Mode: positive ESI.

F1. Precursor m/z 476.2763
- strong: 433.233 [C19H39NaO7P+ (C2H5N lost)]	476.275 [C21H44NNaO7P+ (precursor)]
- medium: 313.275 [C19H37O3+]
- weak: 95.086 [C7H11+]	120.965	197.130	210.969	219.203	265.334	290.936	293.190 [C14H30O4P+]	308.948	353.265 [C19H38NaO4+]	364.985	415.226	422.067	434.234	435.234	456.296	473.265	474.262	474.314
Call: Likely the lipid LPE 16:0 (C21H44NO7P, [M+Na]+). Confidence 0.75. It comes off at 7.2 min.

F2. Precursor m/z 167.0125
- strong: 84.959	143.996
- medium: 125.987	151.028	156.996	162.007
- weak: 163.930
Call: Reads as inorganic or metal-containing ion. Confidence 0.80. It comes off at 6.8 min.

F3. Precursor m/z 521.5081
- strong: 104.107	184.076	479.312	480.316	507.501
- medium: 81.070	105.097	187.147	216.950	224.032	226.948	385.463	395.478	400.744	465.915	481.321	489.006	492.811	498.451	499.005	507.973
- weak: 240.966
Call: Small ions: 104.107 C5H14NO+, 81.070 C6H9+. It comes off at 6.9 min.

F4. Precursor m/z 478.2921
- strong: 337.275 [C21H37O3+]	478.293 [C23H45NO7P+ (precursor)]
- medium: 306.280 [C20H36NO+]	338.275	460.284 [C23H43NO6P+ (H2O lost)]
- weak: 95.082	104.107 [C5H14NO+]	111.083	137.135	158.000 [C5H5NO3P+]	166.985	184.076 [C12H10NO+]	197.040	245.233	261.258 [C19H33+]	266.986	294.350	314.866	337.232	393.019	416.882	475.897
Call: Best ion formula, uncertain: C23H45NO7P+. Confidence 0.75. It comes off at 6.9 min.

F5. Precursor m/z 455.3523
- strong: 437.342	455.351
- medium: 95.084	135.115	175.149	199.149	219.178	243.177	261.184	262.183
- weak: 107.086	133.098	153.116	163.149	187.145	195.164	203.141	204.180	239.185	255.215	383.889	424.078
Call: Composition C30H47O3+; not identified further. It comes off at 6.8 min.

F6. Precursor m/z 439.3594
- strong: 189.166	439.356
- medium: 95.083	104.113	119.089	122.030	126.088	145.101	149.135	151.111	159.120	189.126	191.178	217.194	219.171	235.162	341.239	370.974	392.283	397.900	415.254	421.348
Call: Best ion formula, uncertain: C30H47O2+. Much of the strong signal is not assigned to this ion. It comes off at 7.0 min.

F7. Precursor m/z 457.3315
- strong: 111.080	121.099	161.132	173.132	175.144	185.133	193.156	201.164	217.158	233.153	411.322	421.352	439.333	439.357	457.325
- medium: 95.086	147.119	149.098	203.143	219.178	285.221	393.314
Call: Losses from the precursor: CH2O2 + H2O to 393.314. Small ions: 95.086 C7H11+. It comes off at 6.9 min.

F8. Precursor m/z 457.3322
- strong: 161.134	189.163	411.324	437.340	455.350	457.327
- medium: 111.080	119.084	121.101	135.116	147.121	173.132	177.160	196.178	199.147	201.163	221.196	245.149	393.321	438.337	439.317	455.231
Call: Small ions: 161.134 C12H17+, 121.101 C9H13+. It comes off at 7.3 min.

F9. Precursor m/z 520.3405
- strong: 184.073 [C5H15NO4P+]	520.340 [C26H51NO7P+ (precursor)]
- medium: 185.074
- weak: 104.105	125.000 [C2H6O4P+]	188.188	199.012	270.208	369.923	458.855	496.964	498.116	502.330	507.502
Call: Tentatively the lipid LPC 18:2 (C26H50NO7P, [M+H]+). This scan alone may not settle the call. Confidence 0.56. It comes off at 6.8 min.

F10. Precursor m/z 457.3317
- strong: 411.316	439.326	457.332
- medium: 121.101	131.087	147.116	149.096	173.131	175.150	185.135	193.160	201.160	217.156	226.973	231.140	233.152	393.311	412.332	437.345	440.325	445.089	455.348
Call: Best ion formula, uncertain: C29H45O4+. This scan alone may not settle the call. It comes off at 6.9 min.

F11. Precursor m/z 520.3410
- strong: 184.073 [C5H15NO4P+]	520.340 [C26H51NO7P+ (precursor)]
- medium: 185.073
- weak: 86.096	124.998	166.011	181.008	221.070	240.110	245.924	247.042	339.942	395.292	403.233	475.951	482.993	487.531	497.310	498.907	502.019	507.489	517.317
Call: Tentatively the lipid LPC 18:2 (C26H50NO7P, [M+H]+). Confidence 0.58. It comes off at 6.8 min.

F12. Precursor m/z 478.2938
- strong: 337.274 [C21H37O3+]	478.293 [C23H45NO7P+ (precursor)]
- medium: 338.275	460.284 [C23H43NO6P+ (H2O lost)]
- weak: 121.100 [C9H13+]	149.122	163.148 [C12H19+]	184.075	245.223	288.059	290.204	366.083	416.982	418.252	419.255 [C21H40O6P+ (C2H5NO lost)]	448.293	449.532	451.035	458.333	460.213	463.999	476.285
Call: Best ion formula, uncertain: C23H45NO7P+. Likely class: Glycerophospholipids. Confidence 0.82. It comes off at 6.9 min.

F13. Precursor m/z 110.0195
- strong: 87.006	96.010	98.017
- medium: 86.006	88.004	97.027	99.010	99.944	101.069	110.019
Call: Likely magnesium adduct ion: MgC2H7O2Na+. Confidence 0.81. It comes off at 7.0 min.

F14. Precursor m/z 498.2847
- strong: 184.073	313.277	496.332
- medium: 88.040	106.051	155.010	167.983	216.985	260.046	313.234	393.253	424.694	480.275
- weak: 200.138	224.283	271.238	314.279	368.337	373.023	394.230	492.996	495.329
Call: Composition C22H45NO9P+; not identified further. It comes off at 7.2 min.

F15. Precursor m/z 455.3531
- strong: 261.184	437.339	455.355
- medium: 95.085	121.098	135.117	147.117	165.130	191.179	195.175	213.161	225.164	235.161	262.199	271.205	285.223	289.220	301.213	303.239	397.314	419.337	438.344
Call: Composition C30H47O3+; not identified further. It comes off at 6.8 min.

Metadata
Organism or sample type: Mus musculus
Acquired on: maXis
Material: feces
Data set: CalTech murine model autism study 2nd set
Tags: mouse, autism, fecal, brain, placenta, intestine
